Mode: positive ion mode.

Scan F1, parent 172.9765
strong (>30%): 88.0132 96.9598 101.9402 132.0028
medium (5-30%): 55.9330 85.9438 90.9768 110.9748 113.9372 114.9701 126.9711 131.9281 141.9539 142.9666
Likely inorganic or metal-containing ion. RT 1.2 min.

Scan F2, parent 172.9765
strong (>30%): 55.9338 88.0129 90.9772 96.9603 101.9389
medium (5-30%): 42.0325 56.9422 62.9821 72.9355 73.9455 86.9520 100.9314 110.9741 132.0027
Likely inorganic or metal-containing ion. RT 1.2 min.

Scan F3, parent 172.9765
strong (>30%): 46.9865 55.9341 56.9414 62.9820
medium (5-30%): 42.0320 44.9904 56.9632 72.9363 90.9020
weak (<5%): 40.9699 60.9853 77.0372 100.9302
Likely inorganic or metal-containing ion. RT 1.2 min.

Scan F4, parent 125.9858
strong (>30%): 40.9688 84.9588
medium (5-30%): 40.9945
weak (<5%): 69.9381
Likely inorganic or metal-containing ion. A better scan would help confirm this. RT 1.2 min.

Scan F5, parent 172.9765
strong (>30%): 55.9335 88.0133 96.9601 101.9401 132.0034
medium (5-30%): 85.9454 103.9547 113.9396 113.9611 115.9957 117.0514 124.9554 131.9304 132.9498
Likely inorganic or metal-containing ion. RT 1.2 min.

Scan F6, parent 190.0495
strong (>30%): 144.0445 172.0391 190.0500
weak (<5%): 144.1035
[M+H]+ of C10H7NO3, probably Kynurenic acid, O=C(O)c1cc(=O)c2ccccc2[nH]1. RT 1.2 min.
Assigned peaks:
144.0445 = C9H6NO+ (CH2O2 lost)
172.0391 = C10H6NO2+ (H2O lost)
190.0500 = precursor
Structure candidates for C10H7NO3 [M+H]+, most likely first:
Kynurenic acid, O=C(O)c1cc(=O)c2ccccc2[nH]1, p=0.78
8-hydroxy-2-quinolinecarboxylic acid, O=C(O)c1ccc2cccc(O)c2n1, p=0.04
something else, p=0.18

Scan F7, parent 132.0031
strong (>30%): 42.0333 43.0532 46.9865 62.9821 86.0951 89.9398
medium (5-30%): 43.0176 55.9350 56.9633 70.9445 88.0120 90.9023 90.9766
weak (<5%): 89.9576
Likely inorganic or metal-containing ion. RT 1.2 min.

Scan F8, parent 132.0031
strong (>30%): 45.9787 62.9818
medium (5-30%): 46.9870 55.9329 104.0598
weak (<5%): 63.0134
Likely inorganic or metal-containing ion. RT 1.2 min.

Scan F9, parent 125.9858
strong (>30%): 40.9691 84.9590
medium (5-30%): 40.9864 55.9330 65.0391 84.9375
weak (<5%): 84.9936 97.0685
Likely inorganic or metal-containing ion. RT 1.3 min.

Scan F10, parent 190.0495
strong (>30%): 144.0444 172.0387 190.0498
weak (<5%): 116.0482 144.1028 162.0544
[M+H]+ of C10H7NO3, probably Kynurenic acid, O=C(O)c1cc(=O)c2ccccc2[nH]1. RT 1.3 min.
Assigned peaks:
116.0482 = C8H6N+ (C2H2O3 lost)
144.0444 = C9H6NO+ (CH2O2 lost)
172.0387 = C10H6NO2+ (H2O lost)
190.0498 = precursor
Structure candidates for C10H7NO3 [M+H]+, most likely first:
Kynurenic acid, O=C(O)c1cc(=O)c2ccccc2[nH]1, p=0.78
8-hydroxy-2-quinolinecarboxylic acid, O=C(O)c1ccc2cccc(O)c2n1, p=0.04
something else, p=0.18

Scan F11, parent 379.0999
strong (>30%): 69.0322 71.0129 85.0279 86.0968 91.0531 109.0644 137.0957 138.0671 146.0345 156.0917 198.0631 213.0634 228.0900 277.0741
Fragments with one fitting formula: 86.0968 C5H12N+, 85.0279 C4H5O2+, 71.0129 C3H3O2+. Often a marker: 86.0968 (leucine or isoleucine immonium); isomers are possible. RT 1.3 min.

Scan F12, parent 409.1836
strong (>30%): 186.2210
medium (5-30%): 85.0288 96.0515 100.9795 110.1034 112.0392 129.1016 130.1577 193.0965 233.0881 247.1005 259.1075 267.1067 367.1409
Fragments with one fitting formula: 130.1577 C8H20N+, 112.0392 C5H6NO2+, 85.0288 C4H5O2+. RT 1.3 min.

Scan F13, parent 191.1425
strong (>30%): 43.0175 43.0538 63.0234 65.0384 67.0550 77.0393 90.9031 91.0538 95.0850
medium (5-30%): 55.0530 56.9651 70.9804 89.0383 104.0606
Likely formula C13H18O ([M+H]+, ion C13H19O+). RT 1.4 min.
Assigned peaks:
43.0175 = C2H3O+ (C11H16 lost)
43.0538 = C3H7+ (C10H12O lost)
55.0530 = C4H7+ (C9H12O lost)
63.0234 = C5H3+ (C8H16O lost)
65.0384 = C5H5+ (C8H14O lost)
67.0550 = C5H7+ (C8H12O lost)
77.0393 = C6H5+ (C7H14O lost)
89.0383 = C7H5+ (C6H14O lost)
91.0538 = C7H7+ (C6H12O lost)
95.0850 = C7H11+ (C6H8O lost)
104.0606 = C8H8+•

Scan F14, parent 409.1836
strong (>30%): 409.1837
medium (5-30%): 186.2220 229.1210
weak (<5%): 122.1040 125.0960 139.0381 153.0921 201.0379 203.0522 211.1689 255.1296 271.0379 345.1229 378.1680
Tentative composition C19H30NaO8+. RT 1.4 min.

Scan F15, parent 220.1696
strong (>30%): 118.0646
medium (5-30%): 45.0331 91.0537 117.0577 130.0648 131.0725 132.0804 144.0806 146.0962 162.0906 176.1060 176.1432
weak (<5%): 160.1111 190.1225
Likely formula C14H21NO ([M+H]+, ion C14H22NO+). RT 1.4 min.
Assigned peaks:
45.0331 = C2H5O+ (C12H17N lost)
91.0537 = C7H7+ (C7H15NO lost)
117.0577 = C8H7N+•
118.0646 = C8H8N+ (C6H14O lost)
132.0804 = C9H10N+ (C5H12O lost)
146.0962 = C10H12N+ (C4H10O lost)
160.1111 = C11H14N+ (C3H8O lost)
162.0906 = C10H12NO+ (C4H10 lost)
176.1060 = C11H14NO+ (C3H8 lost)
176.1432 = C12H18N+ (C2H4O lost)

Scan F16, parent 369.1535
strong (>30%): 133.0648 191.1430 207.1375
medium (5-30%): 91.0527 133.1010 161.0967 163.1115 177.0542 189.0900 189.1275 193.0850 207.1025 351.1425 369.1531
Likely formula C18H24O8 ([M+H]+, ion C18H25O8+). RT 1.5 min.
Assigned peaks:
133.0648 = C9H9O+
133.1010 = C10H13+
161.0967 = C11H13O+
163.1115 = C11H15O+
177.0542 = C10H9O3+ (C8H16O5 lost)
189.0900 = C12H13O2+ (C6H12O6 lost)
189.1275 = C13H17O+ (C5H8O7 lost)
191.1430 = C13H19O+ (C5H6O7 lost)
193.0850 = C11H13O3+ (C7H12O5 lost)
207.1025 = C12H15O3+ (C6H10O5 lost)
207.1375 = C13H19O2+ (C5H6O6 lost)
351.1425 = C18H23O7+ (H2O lost)
369.1531 = precursor

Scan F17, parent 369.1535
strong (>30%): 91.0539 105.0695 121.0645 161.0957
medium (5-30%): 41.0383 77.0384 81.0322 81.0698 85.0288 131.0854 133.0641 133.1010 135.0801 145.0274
Likely formula C18H24O8 ([M+H]+, ion C18H25O8+). RT 1.5 min.
Assigned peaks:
41.0383 = C3H5+
77.0384 = C6H5+
81.0322 = C5H5O+
81.0698 = C6H9+
85.0288 = C4H5O2+
91.0539 = C7H7+
105.0695 = C8H9+
121.0645 = C8H9O+
131.0854 = C10H11+
133.0641 = C9H9O+
133.1010 = C10H13+
135.0801 = C9H11O+
145.0274 = C9H5O2+
161.0957 = C11H13O+

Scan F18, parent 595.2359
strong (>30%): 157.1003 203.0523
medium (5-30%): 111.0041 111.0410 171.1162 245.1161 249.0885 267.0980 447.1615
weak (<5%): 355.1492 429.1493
Likely formula C27H40O13 ([M+Na]+, ion C27H40NaO13+). Class: Prenol lipids. RT 1.5 min.
Assigned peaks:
111.0041 = C3H4NaO3+
111.0410 = C4H8NaO2+
157.1003 = C12H13+
171.1162 = C13H15+
203.0523 = C6H12NaO6+
245.1161 = C15H17O3+
267.0980 = C15H16NaO3+
429.1493 = C21H26NaO8+ (C6H14O5 lost)
447.1615 = C21H28NaO9+ (C6H12O4 lost)

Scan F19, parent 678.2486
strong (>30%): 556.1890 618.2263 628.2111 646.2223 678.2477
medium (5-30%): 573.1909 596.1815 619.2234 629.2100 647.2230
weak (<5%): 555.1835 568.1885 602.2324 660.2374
Ranked ion formulas (unconfirmed): C31H40N3O14+, score 0.13. Mass differences fit CH4O to 646.2223, C2H4O2 to 618.2263. RT 1.6 min.

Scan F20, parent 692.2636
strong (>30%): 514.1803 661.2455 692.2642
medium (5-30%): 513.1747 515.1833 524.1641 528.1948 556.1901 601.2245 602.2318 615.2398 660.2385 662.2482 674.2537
Ranked ion formulas (unconfirmed): C32H42N3O14+, score 0.18. Mass differences fit H2O to 674.2537, CH4O to 660.2385. RT 1.6 min.

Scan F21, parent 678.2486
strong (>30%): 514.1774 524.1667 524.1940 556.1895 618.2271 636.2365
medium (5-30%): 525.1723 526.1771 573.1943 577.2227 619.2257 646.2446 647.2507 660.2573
Mass differences fit C2H2O to 636.2365, C2H4O2 to 618.2271. RT 1.6 min.

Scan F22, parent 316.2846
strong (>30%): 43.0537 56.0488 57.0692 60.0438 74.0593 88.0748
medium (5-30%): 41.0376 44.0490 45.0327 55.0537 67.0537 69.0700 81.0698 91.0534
Likely formula C18H37NO3 ([M+H]+, ion C18H38NO3+). RT 1.7 min.
Assigned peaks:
41.0376 = C3H5+
43.0537 = C3H7+
44.0490 = C2H6N+
45.0327 = C2H5O+
55.0537 = C4H7+
56.0488 = C3H6N+
57.0692 = C4H9+
60.0438 = C2H6NO+
67.0537 = C5H7+
69.0700 = C5H9+
74.0593 = C3H8NO+
81.0698 = C6H9+
88.0748 = C4H10NO+
91.0534 = C7H7+

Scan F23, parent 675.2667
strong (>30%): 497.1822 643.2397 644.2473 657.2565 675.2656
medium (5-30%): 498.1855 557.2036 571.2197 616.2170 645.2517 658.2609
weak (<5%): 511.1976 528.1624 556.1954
Ranked ion formulas (unconfirmed): C34H43O14+, score 0.74. Top candidate: [M+H]+ of C34H42O14. If C34H43O14+: fragments: 657.2565 C34H41O13+, 643.2397 C33H39O13+, 571.2197 C30H35O11+, 557.2036 C29H33O11+. Mass differences fit H2O to 657.2565, CH4O to 643.2397. RT 1.7 min.

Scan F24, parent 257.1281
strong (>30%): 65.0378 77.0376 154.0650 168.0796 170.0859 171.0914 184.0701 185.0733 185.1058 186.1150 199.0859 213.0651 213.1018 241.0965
Ranked ion formulas (unconfirmed): C15H17N2O2+, score 0.61. Top candidate: [M+H]+ of C15H16N2O2. If C15H17N2O2+: assigned ions: 241.0965 C14H13N2O2+, 213.1018 C13H13N2O+, 213.0651 C12H9N2O2+, 199.0859 C12H11N2O+, 185.1058 C12H13N2+, 171.0914 C11H11N2+, 168.0796 C12H10N+, 154.0650 C11H8N+, 77.0376 C6H5+, 65.0378 C5H5+. RT 1.7 min.

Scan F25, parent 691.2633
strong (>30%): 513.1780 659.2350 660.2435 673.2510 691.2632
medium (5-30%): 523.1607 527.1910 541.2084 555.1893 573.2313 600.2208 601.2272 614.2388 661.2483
Ranked ion formulas (unconfirmed): C38H40N2NaO9+, score 0.50; C40H39N2O9+, score 0.20; C31H47O15S+, score 0.11. Top candidate: [M+Na]+ of C38H40N2O9. If C38H40N2NaO9+: peaks explained: 673.2510 C38H38N2NaO8+, 659.2350 C37H36N2NaO8+, 527.1910 C32H28N2NaO4+. Mass differences fit H2O to 673.2510, CH4O to 659.2350. RT 1.7 min.

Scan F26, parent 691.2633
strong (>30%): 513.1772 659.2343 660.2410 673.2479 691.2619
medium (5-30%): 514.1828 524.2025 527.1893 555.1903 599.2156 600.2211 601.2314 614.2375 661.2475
Ranked ion formulas (unconfirmed): C38H40N2NaO9+, score 0.14. Mass differences fit H2O to 673.2479, CH4O to 659.2343. RT 1.8 min.

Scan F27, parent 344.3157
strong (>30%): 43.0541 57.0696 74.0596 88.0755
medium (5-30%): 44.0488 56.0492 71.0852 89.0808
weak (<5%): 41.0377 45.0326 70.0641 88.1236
Likely formula C20H41NO3 ([M+H]+, ion C20H42NO3+). RT 1.9 min.
Assigned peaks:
41.0377 = C3H5+
43.0541 = C3H7+
44.0488 = C2H6N+
56.0492 = C3H6N+
57.0696 = C4H9+
70.0641 = C4H8N+
71.0852 = C5H11+
74.0596 = C3H8NO+
88.0755 = C4H10NO+

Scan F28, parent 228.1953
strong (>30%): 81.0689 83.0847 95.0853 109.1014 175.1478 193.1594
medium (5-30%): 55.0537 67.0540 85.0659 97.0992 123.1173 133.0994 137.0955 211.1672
Ion formula C13H26NO2+; adduct and structure open. Class: Fatty Acyls. A better scan would help confirm this. RT 1.9 min.
Assigned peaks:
55.0537 = C4H7+ (C9H19NO2 lost)
67.0540 = C5H7+ (C8H19NO2 lost)
81.0689 = C6H9+ (C7H17NO2 lost)
83.0847 = C6H11+ (C7H15NO2 lost)
95.0853 = C7H11+ (C6H15NO2 lost)
109.1014 = C8H13+ (C5H13NO2 lost)
123.1173 = C9H15+ (C4H11NO2 lost)
175.1478 = C13H19+ (2 H2O + NH3 lost)
193.1594 = C13H21O+ (H2O + NH3 lost)
211.1672 = C13H23O2+ (NH3 lost)

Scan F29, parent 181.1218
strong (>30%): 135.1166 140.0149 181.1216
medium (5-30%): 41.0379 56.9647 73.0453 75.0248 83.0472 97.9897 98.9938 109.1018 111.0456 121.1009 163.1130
Likely formula C11H16O2 ([M+H]+, ion C11H17O2+). RT 1.9 min.

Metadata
Species: Thapsia garganica
Preparation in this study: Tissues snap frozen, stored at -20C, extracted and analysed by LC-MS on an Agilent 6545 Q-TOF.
Data set: Thapsia Chemical Defense
